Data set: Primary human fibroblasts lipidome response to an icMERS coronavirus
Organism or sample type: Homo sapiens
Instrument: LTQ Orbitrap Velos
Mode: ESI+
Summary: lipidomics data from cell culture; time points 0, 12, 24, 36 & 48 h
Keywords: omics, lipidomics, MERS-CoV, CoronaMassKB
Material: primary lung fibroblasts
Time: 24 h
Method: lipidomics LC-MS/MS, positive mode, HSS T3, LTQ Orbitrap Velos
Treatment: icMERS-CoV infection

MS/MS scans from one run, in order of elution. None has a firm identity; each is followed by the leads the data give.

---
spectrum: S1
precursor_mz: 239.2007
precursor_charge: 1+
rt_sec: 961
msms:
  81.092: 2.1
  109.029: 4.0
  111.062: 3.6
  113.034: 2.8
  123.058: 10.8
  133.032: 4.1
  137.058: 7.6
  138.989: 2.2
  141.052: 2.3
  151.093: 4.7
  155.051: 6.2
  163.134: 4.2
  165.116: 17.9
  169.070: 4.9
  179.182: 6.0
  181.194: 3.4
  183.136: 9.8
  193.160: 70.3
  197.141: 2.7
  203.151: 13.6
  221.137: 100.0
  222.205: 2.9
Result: Composition C15H27O2+; not identified further. This scan alone may not settle the call. Much of the strong signal is not assigned to this ion.

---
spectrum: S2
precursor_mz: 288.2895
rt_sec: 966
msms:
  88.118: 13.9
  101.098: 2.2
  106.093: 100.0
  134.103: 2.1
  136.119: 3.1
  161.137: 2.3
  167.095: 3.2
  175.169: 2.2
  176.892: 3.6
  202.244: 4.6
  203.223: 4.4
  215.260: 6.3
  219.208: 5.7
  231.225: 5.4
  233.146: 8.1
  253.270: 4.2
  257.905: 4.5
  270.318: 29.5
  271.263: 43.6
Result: Best ion formula, uncertain: C17H38NO2+. Much of the strong signal is not assigned to this ion.

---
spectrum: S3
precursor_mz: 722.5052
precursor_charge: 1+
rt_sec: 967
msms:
  117.091: 3.0
  121.065: 16.0  # C8H9O+
  131.070: 5.7  # C6H11O3+
  133.086: 100.0  # C6H13O3+
  147.080: 12.7  # C10H11O+
  149.096: 9.4  # C10H13O+
  163.112: 3.6
  165.091: 15.6  # C10H13O2+
  175.097: 4.4  # C8H15O4+
  177.112: 22.1  # C8H17O4+
  184.074: 4.7
  191.105: 4.7
  193.122: 5.1  # C12H17O2+
  207.140: 2.9
  209.117: 5.9  # C12H17O3+
  217.806: 2.3
  221.137: 3.5
  247.206: 50.3  # C17H27O+
  273.220: 6.3  # C19H29O+
  289.251: 3.0
  291.232: 79.4  # C19H31O2+
  331.099: 2.2
  357.053: 2.6
  461.121: 2.4
  594.826: 2.0
  665.926: 2.6
Result: Tentatively CCCCCCCCCc1ccc(OCCOCCOCCOCCOCCOCCOCCOCCOCCOCCOCCO)cc1 or a related isomer (C37H68O12, [M+NH4]+). Estimated probability 0.53.
Chance of each structure for C37H68O12 [M+NH4]+: CCCCCCCCCc1ccc(OCCOCCOCCOCCOCCOCCOCCOCCOCCOCCOCCO)cc1 (0.39) | CCCCCCC(C)(C)c1ccc(OCCOCCOCCOCCOCCOCCOCCOCCOCCOCCOCCO)cc1 (0.05) | CCC(C)CCC(CC)c1ccc(OCCOCCOCCOCCOCCOCCOCCOCCOCCOCCOCCO)cc1 (0.05) | CCCCCC(C)(CC)c1ccc(OCCOCCOCCOCCOCCOCCOCCOCCOCCOCCOCCO)cc1 (0.04) | not listed (0.47)

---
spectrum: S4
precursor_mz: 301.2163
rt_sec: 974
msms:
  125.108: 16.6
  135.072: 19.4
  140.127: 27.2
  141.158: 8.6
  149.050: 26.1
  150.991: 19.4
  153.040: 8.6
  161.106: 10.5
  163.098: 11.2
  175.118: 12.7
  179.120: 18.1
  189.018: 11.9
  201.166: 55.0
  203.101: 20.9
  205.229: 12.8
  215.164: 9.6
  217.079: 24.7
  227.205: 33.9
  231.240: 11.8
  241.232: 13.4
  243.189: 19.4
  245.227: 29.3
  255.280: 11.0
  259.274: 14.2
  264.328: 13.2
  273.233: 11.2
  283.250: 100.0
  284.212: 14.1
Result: Composition C20H29O2+; not identified further. This scan alone may not settle the call. Much of the strong signal is not assigned to this ion.

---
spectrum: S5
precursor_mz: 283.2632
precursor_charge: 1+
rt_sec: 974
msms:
  95.085: 27.9  # C7H11+
  97.101: 16.1  # C7H13+
  109.101: 36.6  # C8H13+
  111.116: 15.5  # C8H15+
  121.101: 14.8  # C9H13+
  123.117: 36.6  # C9H15+
  135.116: 14.2  # C10H15+
  137.132: 29.5  # C10H17+
  139.111: 11.3  # C9H15O+
  151.148: 14.1  # C11H19+
  163.148: 25.3
  165.163: 15.2  # C12H21+
  191.179: 16.4
  197.204: 8.2
  223.210: 10.2
  227.083: 48.9
  247.241: 17.4  # C18H31+ loss of 2 H2O
  255.098: 10.4
  265.252: 10.9  # C18H33O+ loss of H2O
  283.263: 100.0  # C18H35O2+ precursor
Result: C18H35O2+; most likely C18H34O2 as [M+H]+. No structure assigned. Estimated probability 0.73.

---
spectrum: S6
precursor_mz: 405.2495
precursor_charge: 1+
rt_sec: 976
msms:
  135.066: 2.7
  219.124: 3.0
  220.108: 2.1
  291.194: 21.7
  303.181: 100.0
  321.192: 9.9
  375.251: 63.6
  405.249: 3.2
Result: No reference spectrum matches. Ranked ion formulas (unconfirmed): C21H33N4O4+, score 0.39.

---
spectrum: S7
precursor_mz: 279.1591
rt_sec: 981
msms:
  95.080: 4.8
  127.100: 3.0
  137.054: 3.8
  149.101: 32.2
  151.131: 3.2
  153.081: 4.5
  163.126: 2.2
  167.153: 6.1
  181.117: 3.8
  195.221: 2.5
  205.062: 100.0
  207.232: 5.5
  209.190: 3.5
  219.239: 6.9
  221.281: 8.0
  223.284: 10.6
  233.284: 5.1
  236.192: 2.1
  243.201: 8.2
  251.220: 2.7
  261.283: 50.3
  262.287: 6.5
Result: Composition C16H23O4+; not identified further. This scan alone may not settle the call. Much of the strong signal is not assigned to this ion.

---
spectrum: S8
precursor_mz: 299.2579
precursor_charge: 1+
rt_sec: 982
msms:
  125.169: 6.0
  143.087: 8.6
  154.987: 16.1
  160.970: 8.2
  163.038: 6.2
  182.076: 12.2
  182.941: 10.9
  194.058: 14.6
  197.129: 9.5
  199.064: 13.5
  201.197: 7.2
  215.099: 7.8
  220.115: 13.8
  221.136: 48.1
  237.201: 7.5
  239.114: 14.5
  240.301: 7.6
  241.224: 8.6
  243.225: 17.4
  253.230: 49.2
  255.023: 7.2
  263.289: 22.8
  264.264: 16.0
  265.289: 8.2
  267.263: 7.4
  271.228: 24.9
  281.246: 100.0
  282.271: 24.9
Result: Best ion formula, uncertain: C18H35O3+. Much of the strong signal is not assigned to this ion.

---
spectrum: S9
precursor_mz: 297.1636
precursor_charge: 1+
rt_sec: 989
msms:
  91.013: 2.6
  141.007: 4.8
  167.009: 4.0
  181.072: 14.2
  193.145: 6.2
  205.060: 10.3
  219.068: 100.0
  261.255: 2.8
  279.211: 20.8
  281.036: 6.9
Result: Composition C23H21+; not identified further. This scan alone may not settle the call. Much of the strong signal is not assigned to this ion.

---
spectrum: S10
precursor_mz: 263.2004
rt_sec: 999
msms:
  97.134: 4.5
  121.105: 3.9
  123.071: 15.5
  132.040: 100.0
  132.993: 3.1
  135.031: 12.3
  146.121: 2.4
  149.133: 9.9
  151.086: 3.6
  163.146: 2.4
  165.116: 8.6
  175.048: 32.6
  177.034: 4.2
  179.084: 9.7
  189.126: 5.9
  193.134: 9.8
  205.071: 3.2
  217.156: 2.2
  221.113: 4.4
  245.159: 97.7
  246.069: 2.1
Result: Composition C17H27O2+; not identified further. This scan alone may not settle the call. Much of the strong signal is not assigned to this ion.

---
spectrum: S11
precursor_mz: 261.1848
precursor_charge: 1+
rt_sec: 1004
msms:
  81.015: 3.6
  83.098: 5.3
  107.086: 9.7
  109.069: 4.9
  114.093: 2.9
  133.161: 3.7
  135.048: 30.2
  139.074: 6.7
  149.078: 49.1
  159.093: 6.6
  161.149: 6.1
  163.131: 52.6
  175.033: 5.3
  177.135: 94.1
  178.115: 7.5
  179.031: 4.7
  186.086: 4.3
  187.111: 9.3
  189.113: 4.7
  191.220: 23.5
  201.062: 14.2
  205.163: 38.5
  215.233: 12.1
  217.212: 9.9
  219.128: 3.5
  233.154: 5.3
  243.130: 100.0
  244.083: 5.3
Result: Best ion formula, uncertain: C17H25O2+. This scan alone may not settle the call. Much of the strong signal is not assigned to this ion.

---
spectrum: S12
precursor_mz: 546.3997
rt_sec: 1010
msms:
  121.065: 18.6  # C8H9O+
  131.070: 3.7
  133.086: 100.0
  147.080: 7.8  # C10H11O+
  165.091: 44.2  # C10H13O2+
  167.107: 3.3
  167.980: 16.5
  177.112: 33.7
  184.073: 9.9
  185.990: 5.7
  191.107: 5.3  # C12H15O2+
  207.998: 4.1
  209.117: 25.2  # C12H17O3+
  211.132: 4.2  # C12H19O3+
  221.139: 6.3
  247.206: 35.8  # C17H27O+
  271.155: 4.0
  273.221: 6.0  # C19H29O+
  291.232: 80.6  # C19H31O2+
  315.180: 8.4  # C16H27O6+
  335.257: 14.2
  339.293: 3.0
  359.206: 6.5  # C18H31O7+
  403.232: 43.2  # C20H35O8+
  459.247: 8.4
  485.203: 13.9
  503.214: 6.8
  529.373: 27.2  # C29H53O8+ loss of NH3
Result: Tentatively CCCCCCCCCc1ccc(OCCOCCOCCOCCOCCOCCOCCO)cc1 or a related isomer (C29H52O8, [M+NH4]+). Estimated probability 0.51.
Chance of each structure for C29H52O8 [M+NH4]+: CCCCCCCCCc1ccc(OCCOCCOCCOCCOCCOCCOCCO)cc1 (0.21) | CCCCCCC(C)(C)c1ccc(OCCOCCOCCOCCOCCOCCOCCO)cc1 (0.17) | not listed (0.62)

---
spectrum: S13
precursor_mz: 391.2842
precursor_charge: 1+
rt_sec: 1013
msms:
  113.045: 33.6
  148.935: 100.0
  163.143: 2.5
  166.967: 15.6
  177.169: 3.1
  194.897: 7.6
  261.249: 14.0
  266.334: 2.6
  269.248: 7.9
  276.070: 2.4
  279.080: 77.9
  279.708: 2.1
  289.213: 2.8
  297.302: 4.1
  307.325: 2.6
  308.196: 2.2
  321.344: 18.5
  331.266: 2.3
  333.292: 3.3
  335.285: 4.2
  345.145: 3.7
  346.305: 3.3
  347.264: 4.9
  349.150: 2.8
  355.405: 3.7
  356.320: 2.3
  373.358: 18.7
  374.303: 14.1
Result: Best ion formula, uncertain: C24H39O4+. Much of the strong signal is not assigned to this ion.

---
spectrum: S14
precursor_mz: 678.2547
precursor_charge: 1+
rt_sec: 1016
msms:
  121.064: 2.7
  133.086: 8.8  # C6H13O3+
  149.023: 55.6  # C8H5O3+
  165.091: 2.1
  184.073: 5.6
  193.049: 23.8  # C10H9O4+
  199.076: 18.7  # C13H11O2+
  217.086: 11.9  # C13H13O3+
  235.096: 25.3  # C13H15O4+
  247.206: 5.2  # C17H27O+
  261.112: 3.8
  291.232: 7.2  # C19H31O2+
  341.065: 18.8  # C18H13O7+
  359.077: 9.5  # C18H15O8+
  383.111: 3.4
  401.123: 11.7  # C21H21O8+
  427.140: 13.1  # C23H23O8+
  465.794: 2.0
  495.196: 2.2
  568.095: 2.2
  575.153: 24.1  # C31H27O11+
  595.311: 2.0
  661.228: 100.0  # C36H37O12+ loss of NH3
Result: C36H40NO12+; most likely C36H36O12 as [M+NH4]+. No structure assigned. Estimated probability 0.71.
Chance of each structure for C36H36O12 [M+NH4]+: CC1(C)COC(=O)c2ccc(cc2)C(=O)OCCOC(=O)c2ccc(cc2)C(=O)OCC(C)(C)COC(=O)c2ccc(cc2)C(=O)OC1 (in silico) (0.06) | CC1(C)COC(=O)c2cccc(c2)C(=O)OCCOC(=O)c2cccc(c2)C(=O)OCC(C)(C)COC(=O)c2cccc(c2)C(=O)OC1 (in silico) (0.05) | not listed (0.89)

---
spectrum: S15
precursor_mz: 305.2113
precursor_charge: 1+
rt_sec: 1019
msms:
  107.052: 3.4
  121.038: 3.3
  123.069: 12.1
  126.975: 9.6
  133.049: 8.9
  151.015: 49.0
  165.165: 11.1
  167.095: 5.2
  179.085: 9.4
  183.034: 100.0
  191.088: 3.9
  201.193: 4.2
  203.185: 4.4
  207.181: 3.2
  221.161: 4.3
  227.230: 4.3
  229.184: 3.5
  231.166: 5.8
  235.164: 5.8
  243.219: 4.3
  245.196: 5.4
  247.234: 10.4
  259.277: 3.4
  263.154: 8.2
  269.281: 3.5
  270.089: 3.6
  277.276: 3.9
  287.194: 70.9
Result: Composition C19H29O3+; not identified further. This scan alone may not settle the call. Much of the strong signal is not assigned to this ion.

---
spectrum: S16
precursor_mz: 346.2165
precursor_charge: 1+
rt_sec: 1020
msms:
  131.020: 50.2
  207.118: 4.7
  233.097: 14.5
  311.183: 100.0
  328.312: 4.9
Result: Best ion formula, uncertain: C24H28NO+. This scan alone may not settle the call.

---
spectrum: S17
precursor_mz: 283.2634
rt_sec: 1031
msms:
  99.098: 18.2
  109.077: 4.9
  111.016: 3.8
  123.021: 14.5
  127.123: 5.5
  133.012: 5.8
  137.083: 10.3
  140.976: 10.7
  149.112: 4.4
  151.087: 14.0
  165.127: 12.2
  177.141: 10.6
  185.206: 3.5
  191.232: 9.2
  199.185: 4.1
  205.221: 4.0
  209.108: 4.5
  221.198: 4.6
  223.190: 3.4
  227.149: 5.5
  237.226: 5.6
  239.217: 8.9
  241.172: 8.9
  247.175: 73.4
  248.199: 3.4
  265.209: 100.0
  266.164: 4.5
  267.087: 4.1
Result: Composition C18H35O2+; not identified further. This scan alone may not settle the call. Much of the strong signal is not assigned to this ion.

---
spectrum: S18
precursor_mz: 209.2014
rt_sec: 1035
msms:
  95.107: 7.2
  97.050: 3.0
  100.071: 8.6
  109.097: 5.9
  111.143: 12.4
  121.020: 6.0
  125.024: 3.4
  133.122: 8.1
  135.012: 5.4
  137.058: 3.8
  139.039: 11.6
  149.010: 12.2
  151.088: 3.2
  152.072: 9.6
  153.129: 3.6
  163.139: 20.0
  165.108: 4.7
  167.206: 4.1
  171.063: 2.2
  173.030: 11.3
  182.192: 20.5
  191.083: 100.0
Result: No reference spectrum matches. Formula: undetermined.

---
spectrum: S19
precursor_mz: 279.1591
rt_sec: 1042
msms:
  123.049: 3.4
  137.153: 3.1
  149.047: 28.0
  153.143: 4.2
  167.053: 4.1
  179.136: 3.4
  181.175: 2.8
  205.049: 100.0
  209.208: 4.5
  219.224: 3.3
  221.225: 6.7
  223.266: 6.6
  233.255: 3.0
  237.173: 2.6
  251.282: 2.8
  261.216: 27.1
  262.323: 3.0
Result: Composition C16H23O4+; not identified further. This scan alone may not settle the call. Much of the strong signal is not assigned to this ion.
